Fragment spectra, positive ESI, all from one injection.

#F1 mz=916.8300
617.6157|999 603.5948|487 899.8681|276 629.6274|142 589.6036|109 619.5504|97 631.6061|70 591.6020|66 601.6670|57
Ion formula C58H110NO6+; adduct and structure open. This scan alone may not settle the call. Retention 1695 s.

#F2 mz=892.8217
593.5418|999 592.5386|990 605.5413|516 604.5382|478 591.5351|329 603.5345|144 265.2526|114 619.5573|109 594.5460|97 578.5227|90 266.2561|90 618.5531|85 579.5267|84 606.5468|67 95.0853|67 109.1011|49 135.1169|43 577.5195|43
Ion formula C56H108NO6+; adduct and structure open. What was isolated is the M+2 isotope of that ion. Retention 1694 s.

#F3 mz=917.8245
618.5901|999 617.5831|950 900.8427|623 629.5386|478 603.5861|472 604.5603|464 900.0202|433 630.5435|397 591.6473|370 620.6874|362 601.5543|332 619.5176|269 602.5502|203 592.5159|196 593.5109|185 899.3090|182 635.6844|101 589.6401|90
Ion formula probably C57H109N2O6+. This scan alone may not settle the call. Retention 1686 s.

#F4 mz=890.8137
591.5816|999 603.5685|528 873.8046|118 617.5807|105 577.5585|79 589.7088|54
Ion formula C56H108NO6+; adduct and structure open. This scan alone may not settle the call. Retention 1699 s.

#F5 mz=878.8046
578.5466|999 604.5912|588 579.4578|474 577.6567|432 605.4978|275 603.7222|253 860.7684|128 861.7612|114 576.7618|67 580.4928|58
Ion formula C55H106NO6+; adduct and structure open. What was isolated is the M+2 isotope of that ion. Retention 1685 s.

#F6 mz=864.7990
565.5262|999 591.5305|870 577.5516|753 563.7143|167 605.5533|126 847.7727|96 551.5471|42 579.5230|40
Ion formula C54H106NO6+; adduct and structure open. Retention 1694 s.

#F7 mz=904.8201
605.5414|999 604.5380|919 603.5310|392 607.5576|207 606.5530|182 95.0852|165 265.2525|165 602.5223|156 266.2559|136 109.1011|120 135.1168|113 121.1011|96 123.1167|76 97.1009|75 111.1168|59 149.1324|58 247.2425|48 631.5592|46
Ion formula probably C57H108NO6+. What was isolated is the M+2 isotope of that ion. Retention 1684 s.

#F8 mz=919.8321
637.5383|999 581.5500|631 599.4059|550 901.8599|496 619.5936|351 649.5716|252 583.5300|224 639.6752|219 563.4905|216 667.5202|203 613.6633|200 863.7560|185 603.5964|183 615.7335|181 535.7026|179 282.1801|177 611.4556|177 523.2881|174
Ion formula probably C57H109N2O6+. What was isolated is the M+2 isotope of that ion. Retention 1684 s.

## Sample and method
Sample origin: Homo sapiens
Method: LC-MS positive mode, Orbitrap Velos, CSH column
Extract: modified Folch chloroform/methanol
Material: plasma
Project: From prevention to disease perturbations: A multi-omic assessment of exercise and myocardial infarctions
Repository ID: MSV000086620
